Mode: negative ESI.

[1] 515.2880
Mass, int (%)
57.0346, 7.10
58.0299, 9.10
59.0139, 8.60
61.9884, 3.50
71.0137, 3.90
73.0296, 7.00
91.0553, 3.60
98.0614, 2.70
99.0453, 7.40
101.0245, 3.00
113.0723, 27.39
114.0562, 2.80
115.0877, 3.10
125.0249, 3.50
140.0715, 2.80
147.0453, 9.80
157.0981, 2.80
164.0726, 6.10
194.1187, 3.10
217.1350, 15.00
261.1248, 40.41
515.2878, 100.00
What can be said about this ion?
Small ions: 157.0981 C7H13N2O2-, 140.0715 C7H10NO2-, 125.0249 C6H5O3-, 115.0877 C5H11N2O-, 114.0562 C5H8NO2-, 113.0723 C5H9N2O-, 101.0245 C4H5O3-, 99.0453 C5H7O2-, 98.0614 C5H8NO-, 91.0553 C7H7-, 73.0296 C3H5O2-, 71.0137 C3H3O2-, 59.0139 C2H3O2-, 58.0299 C2H4NO-, 57.0346 C3H5O-. Candidate ion formulas, none certain: C27H39N4O6- (score 0.37, explains 100%). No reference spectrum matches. Collision energy 27.5.

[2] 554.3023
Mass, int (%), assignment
69.0120, 7.50, 
69.0161, 1.30, 
78.9591, 23.00, 
152.9958, 3.50, 
168.0432, 3.30, 
224.0696, 8.90, 
242.0802, 3.20, 
279.2333, 100.00, C18H31O2-
280.2366, 5.70, 
504.3105, 62.70, 
505.3144, 5.70, 
Which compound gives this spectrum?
Likely the lipid LPC 18:2 (C26H50NO7P, [M+Cl]-). Collision energy 27.5.

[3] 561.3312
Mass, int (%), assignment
61.9884, 5.80, 
69.0125, 1.60, 
69.0158, 8.60, 
78.9591, 23.50, O3P-
152.9958, 5.00, C3H6O5P-
168.0428, 2.50, 
224.0697, 8.10, C7H15NO5P-
242.0801, 3.00, 
279.2330, 100.00, C18H31O2-
280.2365, 8.10, 
476.2775, 5.30, 
477.2810, 1.00, 
504.3099, 61.82, C25H47NO7P- (loss of C2H3NO)
505.3126, 6.30, 
What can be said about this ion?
Ion formula probably C27H50N2O8P-. Collision energy 27.5.
Structure candidates for C27H51N2O8P [M-H]-, most likely first: 0.13 CCCCCC=CCC=CCCCCCCCC(=O)OCC(COP(=O)(O)OCCN(C)C)OC(=O)NC (in silico) | 0.87 none of these

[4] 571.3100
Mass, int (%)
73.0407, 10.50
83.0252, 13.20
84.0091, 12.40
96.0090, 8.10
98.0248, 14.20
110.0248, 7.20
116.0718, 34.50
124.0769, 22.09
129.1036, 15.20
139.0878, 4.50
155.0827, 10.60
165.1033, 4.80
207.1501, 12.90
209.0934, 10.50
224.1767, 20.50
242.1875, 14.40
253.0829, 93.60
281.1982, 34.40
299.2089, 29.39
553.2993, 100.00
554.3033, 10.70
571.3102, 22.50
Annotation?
Precursor loses H2O to 553.2993. Small ions: 155.0827 C7H11N2O2-, 129.1036 C6H13N2O-, 124.0769 C7H10NO-, 116.0718 C5H10NO2-, 110.0248 C5H4NO2-, 98.0248 C4H4NO2-, 96.0090 C4H2NO2-, 84.0091 C3H2NO2-, 83.0252 C3H3N2O-, 73.0407 C2H5N2O-. No confident formula. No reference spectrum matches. Collision energy 27.5.

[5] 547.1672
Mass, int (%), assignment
57.0344, 3.30, 
59.0139, 22.00, C2H3O2-
61.9922, 2.30, 
71.0137, 6.30, C3H3O2-
89.0245, 4.20, C3H5O3-
96.9605, 4.50, 
101.0247, 2.60, 
117.0349, 10.40, C8H5O-
119.0504, 33.59, C8H7O-
125.0251, 2.80, 
128.0354, 2.30, 
145.0296, 100.00, C9H5O2-
146.0323, 2.20, 
161.0606, 5.80, C10H9O2-
163.0403, 47.09, C9H7O3-
177.0558, 2.50, 
187.0405, 5.70, C11H7O3-
205.0497, 6.70, 
235.0618, 2.60, 
265.0713, 4.30, 
325.0929, 50.10, C15H17O8-
326.0936, 2.30, 
Best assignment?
Tentatively O=C(C=Cc1ccc(O)cc1)OCC1OC(O)C(OC2OC(CO)C(O)C(O)C2O)C(O)C1O or a related isomer (C21H28O13, [M+CH3COO]-). Collision energy 27.5.
Structure candidates for C21H28O13 [M+CH3COO]-, most likely first: 0.06 O=C(C=Cc1ccc(O)cc1)OCC1OC(OC2(CO)OC(CO)C(O)C2O)C(O)C(O)C1O | 0.06 O=C(C=Cc1ccc(O)cc1)OCC1OC(O)C(OC2OC(CO)C(O)C(O)C2O)C(O)C1O | 0.88 none of these

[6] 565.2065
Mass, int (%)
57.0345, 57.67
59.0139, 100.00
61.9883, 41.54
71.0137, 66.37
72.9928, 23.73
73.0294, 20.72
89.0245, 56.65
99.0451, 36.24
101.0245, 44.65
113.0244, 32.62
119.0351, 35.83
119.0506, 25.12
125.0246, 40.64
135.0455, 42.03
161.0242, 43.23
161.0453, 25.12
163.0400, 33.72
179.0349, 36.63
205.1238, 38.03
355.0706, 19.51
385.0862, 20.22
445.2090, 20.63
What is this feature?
Small ions: 125.0246 C6H5O3-, 119.0351 C4H7O4-, 113.0244 C5H5O3-, 101.0245 C4H5O3-, 99.0451 C5H7O2-, 89.0245 C3H5O3-, 73.0294 C3H5O2-, 72.9928 C2HO3-, 71.0137 C3H3O2-, 59.0139 C2H3O2-, 57.0345 C3H5O-. Often a marker: 113.0244 (hexuronic acid or hexose fragment), 89.0245 (lactate); isomers are possible. No confident formula. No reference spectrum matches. Collision energy 27.5.

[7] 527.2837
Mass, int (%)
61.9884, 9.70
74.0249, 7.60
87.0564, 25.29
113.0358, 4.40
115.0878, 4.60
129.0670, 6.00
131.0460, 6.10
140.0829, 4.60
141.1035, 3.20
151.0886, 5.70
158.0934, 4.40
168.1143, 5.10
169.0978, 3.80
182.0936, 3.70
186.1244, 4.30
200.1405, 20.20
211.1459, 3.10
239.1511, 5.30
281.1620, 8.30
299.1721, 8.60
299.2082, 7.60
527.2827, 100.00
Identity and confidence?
Small ions: 168.1143 C8H14N3O-, 158.0934 C6H12N3O2-, 141.1035 C7H13N2O-, 140.0829 C6H10N3O-, 129.0670 C5H9N2O2-, 115.0878 C5H11N2O-, 113.0358 C4H5N2O2-, 87.0564 C3H7N2O-, 74.0249 C2H4NO2-. Often a marker: 74.0249 (glycinate); isomers are possible. Candidate ion formulas, none certain: C23H39N6O8- (score 0.17, explains 85%). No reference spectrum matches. Collision energy 27.5.

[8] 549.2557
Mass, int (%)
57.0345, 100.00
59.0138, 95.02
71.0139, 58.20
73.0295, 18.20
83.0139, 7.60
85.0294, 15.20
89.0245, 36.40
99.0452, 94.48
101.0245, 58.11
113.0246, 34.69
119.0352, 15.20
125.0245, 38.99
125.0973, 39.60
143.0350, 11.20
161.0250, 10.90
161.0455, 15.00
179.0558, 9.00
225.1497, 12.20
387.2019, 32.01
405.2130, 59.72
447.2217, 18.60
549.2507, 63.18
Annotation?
Precursor loses C12H20O10 to 225.1497. Small ions: 125.0973 C8H13O-, 125.0245 C6H5O3-, 119.0352 C4H7O4-, 113.0246 C5H5O3-, 101.0245 C4H5O3-, 99.0452 C5H7O2-, 89.0245 C3H5O3-, 85.0294 C4H5O2-, 83.0139 C4H3O2-, 73.0295 C3H5O2-, 71.0139 C3H3O2-, 59.0138 C2H3O2-, 57.0345 C3H5O-. Often a marker: 113.0246 (hexuronic acid or hexose fragment), 89.0245 (lactate); isomers are possible. No confident formula. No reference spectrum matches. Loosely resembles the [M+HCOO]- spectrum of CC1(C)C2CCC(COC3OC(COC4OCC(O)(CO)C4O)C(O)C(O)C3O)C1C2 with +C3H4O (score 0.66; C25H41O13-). Collision energy 27.5.

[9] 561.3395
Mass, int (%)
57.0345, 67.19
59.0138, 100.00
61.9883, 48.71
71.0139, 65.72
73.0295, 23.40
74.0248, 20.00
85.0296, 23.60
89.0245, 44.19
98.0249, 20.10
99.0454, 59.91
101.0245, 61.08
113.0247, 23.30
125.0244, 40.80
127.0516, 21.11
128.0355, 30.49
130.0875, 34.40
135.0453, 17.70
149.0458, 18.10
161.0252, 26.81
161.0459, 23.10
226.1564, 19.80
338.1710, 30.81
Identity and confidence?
Candidate ion formulas, none certain: C27H49N2O10- (score 0.79, explains 96%). Assuming C27H49N2O10-: main product ions: 161.0459 C6H9O5-, 161.0252 C9H5O3-, 149.0458 C5H9O5-, 135.0453 C8H7O2-, 130.0875 C6H12NO2-, 128.0355 C5H6NO3-, 127.0516 C5H7N2O2-, 125.0244 C6H5O3-, 113.0247 C5H5O3-, 101.0245 C4H5O3-, 99.0454 C5H7O2-, 98.0249 C4H4NO2-, 89.0245 C3H5O3-, 85.0296 C4H5O2-, 74.0248 C2H4NO2-, 73.0295 C3H5O2-, 71.0139 C3H3O2-, 59.0138 C2H3O2-, 57.0345 C3H5O-. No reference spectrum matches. Collision energy 27.5.

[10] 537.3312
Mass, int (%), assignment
61.9884, 14.40, 
71.0126, 2.30, 
78.9593, 9.10, O3P-
152.9956, 5.70, C3H6O5P-
255.2331, 100.00, C16H31O2-
452.2804, 4.10, C21H43NO7P- (loss of C4H7NO)
480.3115, 26.71, C23H47NO7P- (loss of C2H3NO)
Identity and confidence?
Ion formula probably C25H50N2O8P-. Likely class: Glycerophospholipids. Collision energy 27.5.

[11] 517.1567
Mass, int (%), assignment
59.0138, 11.90, C2H3O2-
71.0139, 13.20, C3H3O2-
73.0294, 5.00, C3H5O2-
85.0295, 5.00, C4H5O2-
89.0244, 10.70, C3H5O3-
97.0294, 3.60, 
101.0245, 11.30, C4H5O3-
113.0246, 6.50, C5H5O3-
119.0350, 4.10, C4H7O4-
132.0218, 23.80, 
134.0375, 52.20, C8H6O2-•
149.0606, 5.90, C9H9O2-
160.0167, 90.58, 
161.0454, 7.90, C6H9O5-
175.0401, 91.99, C10H7O3-
176.0458, 5.60, 
178.0271, 8.20, 
191.0714, 7.00, C11H11O3-
193.0507, 100.00, C10H9O4-
217.0510, 8.80, C12H9O4-
221.0666, 3.90, 
235.0608, 11.20, C12H11O5-
What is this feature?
Tentatively COc1cc(C=CC(=O)OCC2OC(CO)(OC3OC(CO)C(O)C(O)C3O)C(O)C2O)ccc1O or a related isomer (C22H30O14, [M-H]-). Likely class: Cinnamic acids and derivatives. Collision energy 27.5.
Structure candidates for C22H30O14 [M-H]-, most likely first: 0.16 Arillatose B, COc1cc(C=CC(=O)OCC2OC(OC3(CO)OC(CO)C(O)C3O)C(O)C(O)C2O)ccc1O | 0.07 COc1cc(C=CC(=O)OCC2OC(CO)(OC3OC(CO)C(O)C(O)C3O)C(O)C2O)ccc1O | 0.77 none of these

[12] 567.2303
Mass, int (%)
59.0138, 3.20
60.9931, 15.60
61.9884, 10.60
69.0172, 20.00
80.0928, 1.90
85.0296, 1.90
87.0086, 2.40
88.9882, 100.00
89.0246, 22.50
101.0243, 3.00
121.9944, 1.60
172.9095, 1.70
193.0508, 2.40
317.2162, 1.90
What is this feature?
Small ions: 89.0246 C3H5O3-. Often a marker: 89.0246 (lactate); isomers are possible. Candidate ion formulas, none certain: C37H31N2O4- (score 0.14, explains 79%). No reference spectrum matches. Collision energy 27.5.

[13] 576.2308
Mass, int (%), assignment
57.0346, 24.10, C3H5O-
59.0139, 23.10, C2H3O2-
61.9884, 100.00, 
69.9817, 6.70, 
71.0138, 9.40, C3H3O2-
73.0295, 5.80, C3H5O2-
84.9512, 3.80, 
85.0294, 2.80, 
87.0088, 4.00, C3H3O3-
89.0245, 4.40, C3H5O3-
99.0453, 26.10, C5H7O2-
101.0246, 17.10, C4H5O3-
113.0248, 4.80, C5H5O3-
123.0455, 4.40, C7H7O2-
125.0247, 12.00, C6H5O3-
137.0246, 4.90, C7H5O3-
143.0351, 3.70, 
149.0454, 3.20, 
161.0453, 4.90, C6H9O5-
164.0358, 3.80, 
513.2347, 10.90, 
533.1965, 2.70, 
Identity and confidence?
Ion formula probably C25H38NO14-. Collision energy 27.5.

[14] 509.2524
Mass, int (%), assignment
57.0344, 3.00, 
61.9882, 3.10, 
69.0896, 18.10, 
78.9591, 1.90, 
87.0452, 7.80, C4H7O2-
104.0902, 2.00, 
223.1703, 21.90, C14H23O2-
235.1687, 2.50, 
275.1999, 2.60, 
275.3064, 1.80, 
293.2114, 2.00, 
309.2090, 2.90, 
311.2232, 100.00, C18H31O4- (loss of C6H11ClO5)
312.2260, 5.70, 
373.9287, 2.00, 
509.2518, 4.10, C24H42ClO9- precursor
What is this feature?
Ion C24H42ClO9-, likely [M+Cl]- of C24H42O9; structure open. Collision energy 27.5.

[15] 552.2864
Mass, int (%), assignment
78.9591, 8.80, 
168.0430, 1.60, 
242.0807, 2.80, 
277.2174, 100.00, C18H29O2-
278.2205, 6.60, 
502.2943, 30.10, 
503.2991, 4.10, 
Identity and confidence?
A weak lead: LPC 18:3, C26H48NO7P, [M+Cl]-. Collision energy 27.5.

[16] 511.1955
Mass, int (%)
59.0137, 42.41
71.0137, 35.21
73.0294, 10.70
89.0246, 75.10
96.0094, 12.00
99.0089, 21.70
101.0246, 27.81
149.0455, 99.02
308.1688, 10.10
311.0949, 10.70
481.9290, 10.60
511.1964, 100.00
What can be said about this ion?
Small ions: 101.0246 C4H5O3-, 99.0089 C4H3O3-, 96.0094 C4H2NO2-, 89.0246 C3H5O3-, 73.0294 C3H5O2-, 71.0137 C3H3O2-, 59.0137 C2H3O2-. Often a marker: 89.0246 (lactate); isomers are possible. No confident formula. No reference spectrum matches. Collision energy 27.5.

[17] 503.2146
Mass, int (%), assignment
57.0345, 9.90, C3H5O-
59.0139, 100.00, C2H3O2-
61.9883, 7.30, 
71.0139, 14.20, C3H3O2-
73.0296, 22.60, C3H5O2-
78.9592, 8.90, 
82.9542, 15.30, 
85.0299, 6.00, C4H5O2-
89.0247, 10.10, C3H5O3-
96.0096, 6.80, 
99.0453, 6.40, C5H7O2-
101.0246, 10.10, C4H5O3-
113.0249, 11.60, C5H5O3-
133.0298, 6.00, C8H5O2-
135.0454, 17.10, C8H7O2-
161.0246, 24.60, C9H5O3-
179.0355, 10.20, C9H7O4-
189.0706, 9.60, C15H9-
281.1398, 46.00, C15H21O5-
305.1403, 5.10, C17H21O5- (loss of C6H14O7)
341.0892, 7.50, C15H17O9- (loss of C8H18O3)
459.3320, 5.90, 
What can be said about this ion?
Ion C23H35O12-, likely [M+CH3COO]- of C21H32O10; structure open. Collision energy 27.5.

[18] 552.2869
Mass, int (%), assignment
78.9590, 9.10, 
242.0789, 3.20, 
253.8233, 2.50, 
257.1411, 2.30, 
277.1874, 5.50, 
277.2176, 100.00, C18H29O2-
278.2214, 5.60, 
316.1354, 2.20, 
502.2941, 29.71, 
What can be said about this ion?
A weak lead: LPC 18:3, C26H48NO7P, [M+Cl]-. Collision energy 27.5.

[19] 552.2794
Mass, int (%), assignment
73.0408, 5.90, C2H5N2O-
81.0459, 5.80, C4H5N2-
93.0459, 13.00, C5H5N2-
110.0725, 32.30, C5H8N3-
115.0515, 4.60, C4H7N2O2-
115.0877, 3.70, C5H11N2O-
130.0624, 6.40, C4H8N3O2-
137.0359, 9.00, C6H5N2O2-
141.0673, 3.80, C6H9N2O2-
154.0624, 66.31, C6H8N3O2-
168.1141, 4.30, C8H14N3O-
172.0728, 7.60, C6H10N3O3-
209.1410, 10.00, C10H17N4O-
228.1719, 4.50, C11H22N3O2-
267.1467, 4.90, C12H19N4O3-
285.1570, 4.60, 
322.2250, 7.80, 
357.1353, 3.10, 
379.2468, 5.80, 
522.2682, 21.70, C23H36N7O7- (loss of CH2O)
534.2683, 4.20, C24H36N7O7- (loss of H2O)
552.2793, 100.00, C24H38N7O8- precursor
Which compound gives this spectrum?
Ion formula probably C24H38N7O8-. Collision energy 27.5.

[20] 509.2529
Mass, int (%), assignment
58.0060, 2.20, 
61.9883, 3.20, 
69.0829, 14.79, 
69.0869, 3.10, 
78.9592, 4.60, CClO2-
127.0765, 4.20, C7H11O2-
129.1454, 1.60, 
183.1392, 12.10, C11H19O2-
213.1493, 3.90, 
214.0596, 1.80, 
241.1456, 2.40, 
293.2133, 3.40, 
311.2232, 100.00, C18H31O4- (loss of C6H11ClO5)
312.2269, 7.80, 
389.9373, 2.00, 
442.9123, 2.00, 
509.2534, 6.70, C24H42ClO9- precursor
Identity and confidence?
Ion C24H42ClO9-, likely [M+Cl]- of C24H42O9; structure open. Collision energy 27.5.

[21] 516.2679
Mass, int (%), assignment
61.9883, 8.90, 
71.0139, 9.90, C3H3O2-
73.0408, 9.10, C2H5N2O-
87.0564, 17.10, C3H7N2O-
96.0092, 13.90, C4H2NO2-
109.0170, 100.00, C5H3NO2-•
130.0874, 8.40, C6H12NO2-
135.0455, 13.90, C8H7O2-
140.1081, 8.50, C8H14NO-
165.1033, 13.50, C9H13N2O-
166.0872, 16.89, C9H12NO2-
169.0982, 10.60, C8H13N2O2-
179.0348, 10.20, C9H7O4-
182.1299, 41.09, C9H16N3O-
200.1407, 23.90, C9H18N3O2-
210.0772, 70.51, C10H12NO4-
239.1513, 84.42, 
257.1620, 67.82, C11H21N4O3-
287.1725, 77.59, C12H23N4O4-
385.1727, 12.30, C16H25N4O7- (loss of C6H13NO2)
498.2570, 66.80, C22H36N5O8- (loss of H2O)
516.2680, 19.90, C22H38N5O9- precursor
Identity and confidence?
Ion formula probably C22H38N5O9-. Collision energy 27.5.

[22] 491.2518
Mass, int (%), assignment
57.0345, 14.70, C3H5O-
59.0138, 18.99, C2H3O2-
61.9884, 15.00, 
96.0092, 27.20, C4H2NO2-
98.0249, 18.30, C4H4NO2-
99.0452, 12.20, C5H7O2-
109.0296, 31.91, C6H5O2-
113.0357, 18.80, C4H5N2O2-
116.0719, 69.68, C5H10NO2-
121.0297, 38.89, C7H5O2-
131.0462, 18.10, C4H7N2O3-
153.0196, 31.49, C7H5O4-
165.1032, 11.20, C9H13N2O-
166.0873, 10.90, C9H12NO2-
200.1084, 10.30, C13H14NO-
209.0928, 10.20, C10H13N2O3-
263.1399, 11.60, C14H19N2O3-
357.1454, 13.31, C19H21N2O5- (loss of C5H14N2O2)
456.2145, 100.00, C24H30N3O6- (loss of H2O + NH3)
457.2178, 13.31, 
473.2406, 29.20, C24H33N4O6- (loss of H2O)
491.2516, 38.21, C24H35N4O7- precursor
What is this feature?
Ion formula probably C24H35N4O7-. Collision energy 27.5.
